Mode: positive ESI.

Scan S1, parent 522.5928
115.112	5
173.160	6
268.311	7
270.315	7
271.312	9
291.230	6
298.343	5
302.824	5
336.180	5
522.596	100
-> Best ion formula, uncertain: C36H76N+. This scan alone may not settle the call. RT = 515 s

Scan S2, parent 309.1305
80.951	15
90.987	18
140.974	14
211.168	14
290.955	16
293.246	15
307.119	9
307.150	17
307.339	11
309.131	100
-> Ion formula C14H22NaO6+; adduct and structure open. This ion alone may not settle the call. RT = 579 s

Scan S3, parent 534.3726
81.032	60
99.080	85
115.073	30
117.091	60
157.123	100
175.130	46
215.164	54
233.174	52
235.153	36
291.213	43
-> Formula: undetermined. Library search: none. RT = 471 s

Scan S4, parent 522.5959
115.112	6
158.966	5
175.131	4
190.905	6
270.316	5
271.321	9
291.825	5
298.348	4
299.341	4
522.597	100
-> Best ion formula, uncertain: C36H76N+. RT = 557 s

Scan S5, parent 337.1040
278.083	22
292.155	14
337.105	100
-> Best ion formula, uncertain: C18H18NaO5+. This ion alone may not settle the call. RT = 568 s

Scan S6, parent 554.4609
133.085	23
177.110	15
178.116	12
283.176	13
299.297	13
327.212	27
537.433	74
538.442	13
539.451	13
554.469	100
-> Best ion formula, uncertain: C29H64NO8+. This ion alone may not settle the call. RT = 457 s.
Peaks: 283.176 = C12H27O7+; 299.297 = C19H39O2+; 537.433 = C29H61O8+; 554.469 = precursor

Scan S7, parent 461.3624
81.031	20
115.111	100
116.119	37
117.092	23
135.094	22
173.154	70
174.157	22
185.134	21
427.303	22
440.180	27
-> Small ions: 116.119 C5H14N3+. Formula: undetermined. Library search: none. RT = 470 s

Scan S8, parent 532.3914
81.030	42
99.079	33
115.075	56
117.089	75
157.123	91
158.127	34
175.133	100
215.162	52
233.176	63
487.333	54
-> Mass differences fit C2H7N to 487.333. Formula: undetermined. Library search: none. RT = 473 s

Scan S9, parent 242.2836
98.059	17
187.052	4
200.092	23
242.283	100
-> Best ion formula, uncertain: C16H36N+. RT = 597 s

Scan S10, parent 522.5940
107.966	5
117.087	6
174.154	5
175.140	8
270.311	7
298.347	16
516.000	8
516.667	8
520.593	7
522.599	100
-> Best ion formula, uncertain: C36H76N+. This scan alone may not settle the call. RT = 579 s

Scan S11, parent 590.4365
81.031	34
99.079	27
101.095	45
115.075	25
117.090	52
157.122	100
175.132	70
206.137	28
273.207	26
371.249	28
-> Candidate ion formulas, none certain: C30H60N3O8+ (score 0.13, explains 87%). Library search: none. RT = 494 s

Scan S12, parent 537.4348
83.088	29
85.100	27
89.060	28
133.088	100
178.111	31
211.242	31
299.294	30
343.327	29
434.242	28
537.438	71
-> Ion formula C29H61O8+; adduct and structure open. This scan alone may not settle the call. RT = 459 s

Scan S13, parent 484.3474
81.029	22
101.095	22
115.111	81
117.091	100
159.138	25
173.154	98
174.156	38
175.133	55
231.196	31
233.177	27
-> Best ion formula, uncertain: C23H50NO9+. This scan alone may not settle the call. RT = 473 s.
Peaks: 101.095 = C6H13O+; 115.111 = C7H15O+; 117.091 = C6H13O2+; 159.138 = C9H19O2+; 173.154 = C10H21O2+; 175.133 = C9H19O3+; 231.196 = C13H27O3+

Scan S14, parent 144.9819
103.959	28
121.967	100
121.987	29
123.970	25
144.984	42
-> Best ion formula, uncertain: C2H7ClO3P+. Much of the strong signal is not assigned to this ion. RT = 578 s

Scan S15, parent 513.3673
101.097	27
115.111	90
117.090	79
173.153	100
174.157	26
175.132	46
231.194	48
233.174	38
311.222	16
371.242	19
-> Candidate ion formulas, none certain: C31H49N2O4+ (score 0.28, explains 88%). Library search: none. RT = 485 s

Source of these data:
Sample origin: Homo sapiens
MS platform: maXis
Preparation in this study: Swabs extracted in 50:50 ethanol-water, dried and resuspended with internal standards; UPLC C18 reverse phase, Maxis Impact II QTOF, positive ESI, data-dependent MS/MS.
Sample: method: reverse phase C18, positive ESI, Maxis Impact II; time: Week 5; clinical group: healthy; material: skin swab, armpit
Data set: Lululemon clothes study
Tags: clothes, beauty
Accession: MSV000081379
